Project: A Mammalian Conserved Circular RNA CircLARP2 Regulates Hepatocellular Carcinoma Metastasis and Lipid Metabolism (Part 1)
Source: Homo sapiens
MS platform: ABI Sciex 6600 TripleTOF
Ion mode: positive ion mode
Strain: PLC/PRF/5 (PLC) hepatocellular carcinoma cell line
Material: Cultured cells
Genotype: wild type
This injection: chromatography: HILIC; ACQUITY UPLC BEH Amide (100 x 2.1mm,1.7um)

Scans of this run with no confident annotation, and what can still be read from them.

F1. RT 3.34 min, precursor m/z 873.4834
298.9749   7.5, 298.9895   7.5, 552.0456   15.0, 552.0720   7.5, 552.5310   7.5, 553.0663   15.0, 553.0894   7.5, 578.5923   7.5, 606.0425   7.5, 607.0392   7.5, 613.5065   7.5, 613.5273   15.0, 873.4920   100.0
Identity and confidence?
Ion formula probably C43H79KO13P+. This ion alone may not settle the call. The spectrum may be mixed.

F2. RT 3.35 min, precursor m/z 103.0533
44.0496   100.0, 77.0394   100.0 = C6H5+ loss of C2H2
Which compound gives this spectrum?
Ion formula probably C8H7+. This ion alone may not settle the call. (p = 0.52)

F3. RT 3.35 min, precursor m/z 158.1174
41.0364   50.0, 44.0505   50.0 = C2H6N+, 45.0306   25.0, 56.0479   25.0, 69.0697   50.0 = C5H9+ loss of C3H7NO2, 69.0755   25.0, 70.0612   25.0, 84.0794   25.0 = C5H10N+ loss of C3H6O2, 86.0975   100.0 = C5H12N+ loss of C3H4O2, 112.0533   25.0, 112.0756   25.0 = C6H10NO+ loss of C2H6O, 130.0575   25.0
Which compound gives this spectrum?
Ion formula probably C8H16NO2+. A better scan would help confirm this. (p = 0.89)

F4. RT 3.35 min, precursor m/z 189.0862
41.0382   8.6 = C3H5+, 42.0335   4.3 = C2H4N+, 45.0362   8.6, 54.0349   4.3 = C3H4N+, 55.0529   4.3 = C4H7+, 56.0479   4.3, 56.0542   4.3, 57.0422   8.6, 58.0271   8.6, 58.0635   4.3, 59.0452   8.6, 60.0384   4.3, 66.0335   4.3 = C4H4N+, 67.0388   4.3, 68.0099   4.3, 69.0452   8.6 = C3H5N2+, 80.0582   8.6, 82.0686   12.9, 83.0491   8.6 = C5H7O+, 85.0394   100.0 = C3H5N2O+, 95.0251   8.6 = C4H3N2O+ loss of C3H10O3, 97.0397   8.6 = C4H5N2O+ loss of C3H8O3, 107.0572   8.6, 108.0467   8.6, 113.0327   40.7, 114.0389   8.6, 143.0694   8.6, 153.0590   8.6
Best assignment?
Ion formula probably C7H13N2O4+. (p = 0.57)

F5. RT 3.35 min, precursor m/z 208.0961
103.0491   6.5, 120.0803   100.0 = C8H10N+ loss of C3H4O3
What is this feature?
Tentatively N-acetylphenylalanine, CC(=O)NC(Cc1ccccc1)C(=O)O (C11H13NO3, [M+H]+). (p = 0.64).
Candidates for C11H13NO3 [M+H]+, with the chance of each: N-acetylphenylalanine, CC(=O)NC(Cc1ccccc1)C(=O)O 64%; not listed 36%

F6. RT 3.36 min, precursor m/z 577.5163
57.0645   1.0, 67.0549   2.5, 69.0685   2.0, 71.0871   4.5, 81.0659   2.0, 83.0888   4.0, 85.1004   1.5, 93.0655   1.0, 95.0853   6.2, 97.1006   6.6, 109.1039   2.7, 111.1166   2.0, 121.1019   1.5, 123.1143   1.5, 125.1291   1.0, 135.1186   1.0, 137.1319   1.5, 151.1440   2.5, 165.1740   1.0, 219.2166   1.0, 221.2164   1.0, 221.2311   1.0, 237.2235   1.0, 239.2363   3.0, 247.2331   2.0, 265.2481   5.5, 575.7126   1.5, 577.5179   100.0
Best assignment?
Ion formula probably C37H69O4+.

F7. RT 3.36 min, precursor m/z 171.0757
79.0542   100.0 = C6H7+ loss of CH4N2O3, 94.0509   100.0 = C2H8NO3+ loss of C5H3N, 111.0722   100.0
What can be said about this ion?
Ion formula probably C7H11N2O3+. (p = 0.51) The spectrum may be mixed.

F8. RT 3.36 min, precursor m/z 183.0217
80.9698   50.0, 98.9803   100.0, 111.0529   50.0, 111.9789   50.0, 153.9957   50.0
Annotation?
Likely inorganic or metal-containing ion. (p = 0.65)
